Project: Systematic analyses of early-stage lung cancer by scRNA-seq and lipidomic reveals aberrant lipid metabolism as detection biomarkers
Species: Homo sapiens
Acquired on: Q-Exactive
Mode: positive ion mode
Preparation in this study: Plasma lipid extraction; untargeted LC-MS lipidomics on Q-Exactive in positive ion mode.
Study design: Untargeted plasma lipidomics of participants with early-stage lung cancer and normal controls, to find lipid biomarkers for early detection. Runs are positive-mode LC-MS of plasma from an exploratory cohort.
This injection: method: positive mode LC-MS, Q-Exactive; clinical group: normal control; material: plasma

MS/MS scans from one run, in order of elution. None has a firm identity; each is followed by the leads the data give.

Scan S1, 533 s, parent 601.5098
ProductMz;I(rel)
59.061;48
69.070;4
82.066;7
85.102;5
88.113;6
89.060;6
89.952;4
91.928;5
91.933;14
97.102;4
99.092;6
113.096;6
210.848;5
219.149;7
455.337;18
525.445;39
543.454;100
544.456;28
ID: Fragments with one fitting formula: 99.092 C5H11N2+, 89.060 C4H9O2+, 88.113 C5H14N+, 82.066 C5H8N+, 59.061 C2H7N2+.

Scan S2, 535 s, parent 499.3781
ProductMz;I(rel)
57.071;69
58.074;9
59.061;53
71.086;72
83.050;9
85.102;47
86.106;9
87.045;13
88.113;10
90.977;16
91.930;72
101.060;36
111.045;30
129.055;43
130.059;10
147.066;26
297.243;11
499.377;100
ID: Fragments with one fitting formula: 88.113 C5H14N+, 87.045 C4H7O2+, 85.102 C6H13+, 71.086 C5H11+, 59.061 C2H7N2+, 57.071 C4H9+.

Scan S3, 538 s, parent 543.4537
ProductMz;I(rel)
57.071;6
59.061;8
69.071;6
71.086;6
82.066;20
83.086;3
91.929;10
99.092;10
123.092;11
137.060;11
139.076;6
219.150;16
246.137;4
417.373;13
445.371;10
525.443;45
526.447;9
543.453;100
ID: Ranked ion formulas (unconfirmed): C34H59N2O3+, score 0.84. Top candidate: [M+H]+ of C34H58N2O3. Assuming C34H59N2O3+: peaks explained: 525.443 C34H57N2O2+, 445.371 C29H49O3+, 417.373 C28H49O2+, 219.150 C13H19N2O+, 139.076 C8H11O2+, 137.060 C8H9O2+, 123.092 C7H11N2+, 99.092 C5H11N2+, 83.086 C6H11+, 82.066 C5H8N+, 71.086 C5H11+, 69.071 C5H9+, 59.061 C2H7N2+, 57.071 C4H9+. Precursor loses H2O to 525.443.

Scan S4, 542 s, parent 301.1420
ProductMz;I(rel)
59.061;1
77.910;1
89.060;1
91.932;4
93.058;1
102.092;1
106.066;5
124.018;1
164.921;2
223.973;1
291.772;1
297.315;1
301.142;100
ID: Fragments with one fitting formula: 106.066 C7H8N+, 89.060 C4H9O2+, 59.061 C2H7N2+.

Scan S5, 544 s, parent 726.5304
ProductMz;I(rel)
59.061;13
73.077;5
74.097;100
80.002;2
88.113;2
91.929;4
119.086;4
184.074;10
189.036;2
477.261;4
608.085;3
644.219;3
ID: Fragments with one fitting formula: 74.097 C4H12N+, 73.077 C3H9N2+, 59.061 C2H7N2+.

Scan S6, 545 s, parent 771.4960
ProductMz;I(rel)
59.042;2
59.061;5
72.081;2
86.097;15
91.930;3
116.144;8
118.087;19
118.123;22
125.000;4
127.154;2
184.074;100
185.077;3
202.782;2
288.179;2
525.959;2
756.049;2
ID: Fragments with one fitting formula: 118.123 C6H16NO+, 118.087 C5H12NO2+, 116.144 C7H18N+, 86.097 C5H12N+.

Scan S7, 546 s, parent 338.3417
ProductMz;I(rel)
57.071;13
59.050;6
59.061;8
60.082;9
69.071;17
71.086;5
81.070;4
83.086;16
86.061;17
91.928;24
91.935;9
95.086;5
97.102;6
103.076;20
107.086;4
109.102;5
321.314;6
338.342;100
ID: The ion is C22H44NO+.
Peak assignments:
- 57.071 C4H9+
- 59.050 C3H7O+
- 60.082 C3H10N+
- 69.071 C5H9+
- 71.086 C5H11+
- 81.070 C6H9+
- 83.086 C6H11+
- 86.061 C4H8NO+
- 95.086 C7H11+
- 97.102 C7H13+
- 107.086 C8H11+
- 109.102 C8H13+
- 321.314 C22H41O+ (NH3 lost)
- 338.342 precursor

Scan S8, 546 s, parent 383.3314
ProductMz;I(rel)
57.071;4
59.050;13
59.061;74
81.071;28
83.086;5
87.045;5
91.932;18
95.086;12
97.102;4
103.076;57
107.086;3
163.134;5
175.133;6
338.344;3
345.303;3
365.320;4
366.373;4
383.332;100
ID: The ion is C27H43O+. A better scan would help confirm this.

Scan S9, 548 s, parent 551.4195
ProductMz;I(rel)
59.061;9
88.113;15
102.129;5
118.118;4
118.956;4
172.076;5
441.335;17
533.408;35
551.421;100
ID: Ranked ion formulas (unconfirmed): C30H55N4O5+, score 0.25; C33H56N2NaO3+, score 0.23. Fragments with one fitting formula: 102.129 C6H16N+, 88.113 C5H14N+, 59.061 C2H7N2+.

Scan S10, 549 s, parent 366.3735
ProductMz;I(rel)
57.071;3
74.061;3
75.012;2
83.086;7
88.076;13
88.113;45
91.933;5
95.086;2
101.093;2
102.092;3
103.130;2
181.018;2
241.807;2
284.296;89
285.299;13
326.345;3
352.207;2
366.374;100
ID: C24H48NO+; most likely C24H47NO as [M+H]+. No structure assigned.
Structure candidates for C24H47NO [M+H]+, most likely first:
- 30% N-cyclohexyloctadecanamide, CCCCCCCCCCCCCCCCCC(=O)NC1CCCCC1
- 4% amylamine-C19:1, CCCCCCCCC=CCCCCCCCCC(=O)NCCCCC
- 66% other
Peak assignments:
- 83.086 C6H11+
- 88.076 C4H10NO+
- 88.113 C5H14N+
- 284.296 C18H38NO+ (C6H10 lost)
- 366.374 precursor

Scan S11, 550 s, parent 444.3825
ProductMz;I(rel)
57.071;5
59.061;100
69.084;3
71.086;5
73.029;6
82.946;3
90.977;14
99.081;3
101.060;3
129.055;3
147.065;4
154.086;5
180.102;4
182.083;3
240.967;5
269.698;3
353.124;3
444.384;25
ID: Ion formula probably C29H50NO2+. Another ion of the same compound would help confirm this. Some main peaks are unassigned, so the spectrum may be mixed.

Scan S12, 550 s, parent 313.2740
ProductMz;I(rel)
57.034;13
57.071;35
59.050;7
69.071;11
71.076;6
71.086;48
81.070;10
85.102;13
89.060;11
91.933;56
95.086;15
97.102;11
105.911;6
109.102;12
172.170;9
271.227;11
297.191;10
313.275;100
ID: The ion is C19H37O3+. Likely class: Glycerolipids.
Peak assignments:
- 57.034 C3H5O+
- 57.071 C4H9+
- 59.050 C3H7O+
- 69.071 C5H9+
- 71.086 C5H11+
- 81.070 C6H9+
- 85.102 C6H13+
- 95.086 C7H11+
- 97.102 C7H13+
- 109.102 C8H13+
- 271.227 C16H31O3+ (C3H6 lost)
- 313.275 precursor

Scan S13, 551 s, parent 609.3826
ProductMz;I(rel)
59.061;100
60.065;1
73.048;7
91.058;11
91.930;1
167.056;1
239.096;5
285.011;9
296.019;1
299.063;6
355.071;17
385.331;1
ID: Ion formula probably C36H54N2O4P+. Another ion of the same compound would help confirm this.
Peak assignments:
- 59.061 C2H7N2+

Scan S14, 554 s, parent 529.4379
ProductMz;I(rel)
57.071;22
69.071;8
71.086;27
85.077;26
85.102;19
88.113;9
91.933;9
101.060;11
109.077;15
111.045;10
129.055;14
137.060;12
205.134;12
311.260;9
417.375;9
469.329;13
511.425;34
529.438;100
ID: Ranked ion formulas (unconfirmed): C33H57N2O3+, score 0.77. Top candidate: [M+H]+ of C33H56N2O3. Assuming C33H57N2O3+: fragment formulas: 511.425 C33H55N2O2+, 417.375 C28H49O2+, 311.260 C19H35O3+, 205.134 C12H17N2O+, 137.060 C8H9O2+, 129.055 C6H9O3+, 111.045 C6H7O2+, 109.077 C6H9N2+, 101.060 C5H9O2+, 88.113 C5H14N+, 85.102 C6H13+, 85.077 C4H9N2+, 71.086 C5H11+, 69.071 C5H9+, 57.071 C4H9+.

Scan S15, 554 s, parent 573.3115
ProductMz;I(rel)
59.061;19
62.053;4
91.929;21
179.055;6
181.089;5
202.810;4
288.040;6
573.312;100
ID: The ion is C34H47NaO4P+. Another ion of the same compound would help confirm this.

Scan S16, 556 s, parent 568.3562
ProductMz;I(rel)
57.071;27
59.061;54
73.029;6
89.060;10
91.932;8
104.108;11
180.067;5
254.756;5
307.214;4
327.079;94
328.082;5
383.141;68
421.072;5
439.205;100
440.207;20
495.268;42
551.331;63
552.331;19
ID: C34H51NO4P+; most likely C34H47O4P as [M+NH4]+. No structure assigned.
Structure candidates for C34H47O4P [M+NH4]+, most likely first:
- 44% bis(2,4-ditert-butylphenyl) phenyl phosphate, CC(C)(C)c1ccc(OP(=O)(Oc2ccccc2)Oc2ccc(C(C)(C)C)cc2C(C)(C)C)c(C(C)(C)C)c1
- 4% CC(C)(C)c1ccc(OP(=O)(Oc2ccc(C(C)(C)C)cc2)Oc2ccc(C(C)(C)C)cc2C(C)(C)C)cc1 (in silico)
- 52% other
Peak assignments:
- 57.071 C4H9+
- 327.079 C18H16O4P+
- 383.141 C22H24O4P+ (C12H27N lost)
- 439.205 C26H32O4P+ (C8H19N lost)
- 495.268 C30H40O4P+ (C4H11N lost)
- 551.331 C34H48O4P+ (NH3 lost)
- 552.331 C33H47NO4P+ (CH4 lost)

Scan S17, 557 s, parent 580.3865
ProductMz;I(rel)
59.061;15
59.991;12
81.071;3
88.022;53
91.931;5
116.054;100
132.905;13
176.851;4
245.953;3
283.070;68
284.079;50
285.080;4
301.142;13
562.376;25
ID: Precursor loses H2O to 562.376. Fragments with one fitting formula: 59.061 C2H7N2+.

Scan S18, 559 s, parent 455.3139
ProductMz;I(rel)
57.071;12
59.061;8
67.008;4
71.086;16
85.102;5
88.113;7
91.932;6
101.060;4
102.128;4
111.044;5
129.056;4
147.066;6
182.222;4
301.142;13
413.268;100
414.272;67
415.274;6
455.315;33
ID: Ion formula probably C27H44NaO4+.
Structure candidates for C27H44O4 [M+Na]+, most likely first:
- 29% 1-O-hexadecyl 2-O-propan-2-yl benzene-1,2-dicarboxylate, CCCCCCCCCCCCCCCCOC(=O)c1ccccc1C(=O)OC(C)C
- 71% other
Peak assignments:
- 57.071 C4H9+
- 71.086 C5H11+
- 85.102 C6H13+
- 111.044 C6H7O2+
- 129.056 C6H9O3+
- 147.066 C6H11O4+
- 301.142 C16H22NaO4+ (C11H22 lost)
- 413.268 C24H38NaO4+ (C3H6 lost)
- 455.315 precursor

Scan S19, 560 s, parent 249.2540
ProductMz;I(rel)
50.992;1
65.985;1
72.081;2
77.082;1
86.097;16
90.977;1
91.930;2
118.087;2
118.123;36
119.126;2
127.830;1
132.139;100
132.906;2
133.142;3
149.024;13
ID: Fragments with one fitting formula: 132.139 C7H18NO+, 118.123 C6H16NO+.

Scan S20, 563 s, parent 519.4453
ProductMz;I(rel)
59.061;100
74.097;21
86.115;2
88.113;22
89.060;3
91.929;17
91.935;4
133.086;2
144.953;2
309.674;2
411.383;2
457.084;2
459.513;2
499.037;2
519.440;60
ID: Fragments with one fitting formula: 88.113 C5H14N+, 74.097 C4H12N+, 59.061 C2H7N2+.

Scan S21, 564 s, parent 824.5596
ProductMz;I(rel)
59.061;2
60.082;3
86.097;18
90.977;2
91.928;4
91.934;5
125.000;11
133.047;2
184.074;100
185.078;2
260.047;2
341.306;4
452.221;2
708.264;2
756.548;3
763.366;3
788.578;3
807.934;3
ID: Probably PC 36:2, C44H84NO8P, as [M+K]+. Another ion of the same compound would help confirm this.
Peak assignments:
- 86.097 C5H12N+
- 341.306 C21H41O3+

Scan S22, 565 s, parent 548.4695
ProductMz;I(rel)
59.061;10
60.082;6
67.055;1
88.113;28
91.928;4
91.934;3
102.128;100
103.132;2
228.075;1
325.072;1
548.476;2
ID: Fragments with one fitting formula: 102.128 C6H16N+, 88.113 C5H14N+, 60.082 C3H10N+, 59.061 C2H7N2+.

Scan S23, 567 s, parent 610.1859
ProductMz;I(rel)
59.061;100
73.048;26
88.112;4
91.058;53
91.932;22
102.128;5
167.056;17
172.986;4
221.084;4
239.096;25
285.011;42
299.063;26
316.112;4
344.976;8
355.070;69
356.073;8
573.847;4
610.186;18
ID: Likely siloxane background ion.

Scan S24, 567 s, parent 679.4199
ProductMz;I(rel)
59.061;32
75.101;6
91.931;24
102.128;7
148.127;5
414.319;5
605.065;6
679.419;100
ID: Fragments with one fitting formula: 102.128 C6H16N+, 59.061 C2H7N2+.

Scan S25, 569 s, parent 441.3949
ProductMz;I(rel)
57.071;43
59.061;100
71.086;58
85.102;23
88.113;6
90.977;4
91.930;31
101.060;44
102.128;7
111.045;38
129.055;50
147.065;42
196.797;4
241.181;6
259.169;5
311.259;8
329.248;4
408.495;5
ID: C27H53O4+; most likely C27H52O4 as [M+H]+. No structure assigned. Likely class: Fatty Acyls.
Structure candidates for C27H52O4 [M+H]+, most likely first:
- 14% CCCCCCCCCCCCCOC(=O)CCCCC(=O)OCCCCCCCC (in silico)
- 86% other
Peak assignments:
- 57.071 C4H9+
- 71.086 C5H11+
- 85.102 C6H13+
- 101.060 C5H9O2+
- 111.045 C6H7O2+
- 129.055 C6H9O3+
- 147.065 C6H11O4+
- 241.181 C14H25O3+
- 311.259 C19H35O3+ (C8H18O lost)
